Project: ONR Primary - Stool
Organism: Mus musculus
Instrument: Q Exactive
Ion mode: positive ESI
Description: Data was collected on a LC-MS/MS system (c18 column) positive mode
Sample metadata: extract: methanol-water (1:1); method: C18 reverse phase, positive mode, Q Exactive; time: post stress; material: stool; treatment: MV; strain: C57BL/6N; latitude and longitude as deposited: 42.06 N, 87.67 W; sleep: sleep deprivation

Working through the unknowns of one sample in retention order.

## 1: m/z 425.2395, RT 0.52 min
70.065 9 C4H8N+
84.044 2 C4H6NO+
84.081 27 C5H10N+
86.096 3 C5H12N+
110.059 2 C6H8NO+
110.071 3 C5H8N3+
116.070 2 C5H10NO2+
122.071 6 C6H8N3+
129.102 2 C6H13N2O+
130.086 6 C6H12NO2+
136.076 2 C8H10NO+
156.077 2 C6H10N3O2+
182.056 2 C7H8N3O3+
191.117 11 C11H15N2O+
195.078 1
201.123 1 C9H17N2O3+
213.125 1
226.119 2 C10H16N3O3+
246.043 1
254.150 2 C12H20N3O3+
275.175 5 C16H23N2O2+
296.159 8 C14H22N3O4+
318.217 2 C18H28N3O2+
320.197 7 C17H26N3O3+
362.208 18 C19H28N3O4+ (loss of CH5NO2)
380.218 18 C19H30N3O5+ (loss of CH3NO)
383.227 1 C18H31N4O5+ (loss of C2H2O)
425.239 100 C20H33N4O6+ precursor
Ion formula probably C20H33N4O6+. This scan alone may not settle the call.

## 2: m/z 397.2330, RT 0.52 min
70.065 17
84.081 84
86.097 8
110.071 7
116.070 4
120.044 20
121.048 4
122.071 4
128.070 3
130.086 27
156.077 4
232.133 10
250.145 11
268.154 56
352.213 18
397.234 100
Low-mass fragments fit 130.086 C6H12NO2+, 86.097 C5H12N+, 84.081 C5H10N+, 70.065 C4H8N+. No confident formula. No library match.

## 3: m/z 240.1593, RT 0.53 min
58.066 11 C3H8N+
70.065 5 C4H8N+
72.081 9 C4H10N+
82.065 5 C5H8N+
84.081 24 C5H10N+
87.044 4 C4H7O2+
101.059 5 C5H9O2+
102.091 11 C5H12NO+
110.071 11
112.112 7 C7H14N+
122.096 5 C8H12N+
123.055 26
126.054 5 C6H8NO2+
130.086 4 C6H12NO2+
140.034 9 C6H6NO3+
156.077 12
167.094 11 C9H13NO2+•
178.085 4 C10H12NO2+ (loss of C3H10O)
178.123 10 C11H16NO+ (loss of C2H6O2)
179.154 8
194.082 9
194.117 4 C11H16NO2+ (loss of C2H6O)
196.181 9
209.142 12 C12H19NO2+•
222.076 5
222.110 7
223.143 5
240.159 100 C13H22NO3+ precursor
Ion formula probably C13H22NO3+.

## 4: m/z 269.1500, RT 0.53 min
55.055 6 C4H7+
69.045 14 C3H5N2+
70.065 31 C4H8N+
81.034 6 C5H5O+
84.081 34 C5H10N+
87.044 7 C4H7O2+
101.060 9 C5H9O2+
110.060 7 C6H8NO+
110.071 22
112.076 6
124.075 26 C7H10NO+
130.086 9 C6H12NO2+
133.032 8
136.062 35
140.071 6 C7H10NO2+
151.063 32 C8H9NO2+•
152.070 26 C8H10NO2+
156.077 8
169.097 22 C8H13N2O2+
170.081 6 C8H12NO3+ (loss of C5H9NO)
180.066 6 C9H10NO3+ (loss of C4H11NO)
205.134 6 C12H17N2O+ (loss of CH2O2 + H2O)
207.113 6 C11H15N2O2+ (loss of C2H6O2)
223.144 10 C12H19N2O2+ (loss of CH2O2)
251.104 7
251.140 6
252.086 6
269.150 100 C13H21N2O4+ precursor
Ion formula probably C13H21N2O4+. This scan alone may not settle the call.

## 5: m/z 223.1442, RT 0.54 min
55.055 14 C4H7+
70.065 6 C4H8N+
83.049 6 C5H7O+
84.081 25 C5H10N+
87.044 5 C4H7O2+
90.055 3 C3H8NO2+
94.028 5 C5H4NO+
95.049 5 C6H7O+
101.060 28 C5H9O2+
107.049 3 C7H7O+
120.081 2 C8H10N+
123.092 50 C7H11N2+
130.086 4 C6H12NO2+ (loss of C6H7N)
132.081 13 C9H10N+ (loss of C3H9NO2)
134.096 8 C9H12N+ (loss of C3H7NO2)
139.050 2 C6H7N2O2+ (loss of C6H12)
162.128 2 C11H16N+ (loss of CH3NO2)
177.066 2
178.050 8
178.086 29 C10H12NO2+ (loss of C2H7N)
178.122 4 C11H16NO+ (loss of CH3NO)
179.117 2 C10H15N2O+ (loss of C2H4O)
205.098 8
206.117 13 C12H16NO2+ (loss of NH3)
223.144 100 C12H19N2O2+ precursor
Ion formula probably C12H19N2O2+.

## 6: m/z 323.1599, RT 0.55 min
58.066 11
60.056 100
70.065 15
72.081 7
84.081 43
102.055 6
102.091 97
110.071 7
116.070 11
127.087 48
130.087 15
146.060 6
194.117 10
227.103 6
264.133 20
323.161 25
Neutral losses: C5H7NO3 to 194.117. Low-mass fragments fit 130.087 C6H12NO2+, 127.087 C6H11N2O+, 116.070 C5H10NO2+, 110.071 C5H8N3+, 102.091 C5H12NO+, 102.055 C4H8NO2+, 84.081 C5H10N+, 72.081 C4H10N+, 70.065 C4H8N+, 58.066 C3H8N+. No confident formula. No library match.

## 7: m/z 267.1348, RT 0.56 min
70.065 4 C4H8N+
80.049 3 C5H6N+
82.065 4 C5H8N+
84.081 11 C5H10N+
86.096 2 C5H12N+
87.044 3 C4H7O2+
108.081 3 C7H10N+
110.096 2 C7H12N+
120.044 3 C7H6NO+
120.081 1 C8H10N+
122.071 8
123.080 10 C8H11O+
124.087 16
130.086 2 C6H12NO2+
136.062 11
144.048 1
146.063 2
150.055 2 C8H8NO2+
151.097 6 C6H15O4+
154.086 5 C8H12NO2+
166.086 2 C9H12NO2+
180.065 1 C9H10NO3+ (loss of C4H9NO)
180.102 1 C10H14NO2+ (loss of C3H5NO2)
181.097 5 C9H13N2O2+ (loss of C4H6O2)
221.129 3 C12H17N2O2+ (loss of CH2O2)
238.102 3
249.122 1 C13H17N2O3+ (loss of H2O)
267.133 100 C13H19N2O4+ precursor
Ion formula probably C13H19N2O4+. This scan alone may not settle the call.

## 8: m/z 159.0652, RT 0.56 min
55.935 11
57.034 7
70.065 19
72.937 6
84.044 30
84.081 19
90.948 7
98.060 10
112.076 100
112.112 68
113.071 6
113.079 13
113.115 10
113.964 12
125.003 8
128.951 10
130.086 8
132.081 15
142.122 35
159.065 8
Low-mass fragments fit 113.071 C5H9N2O+, 98.060 C5H8NO+, 84.044 C4H6NO+, 57.034 C3H5O+. No confident formula. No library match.
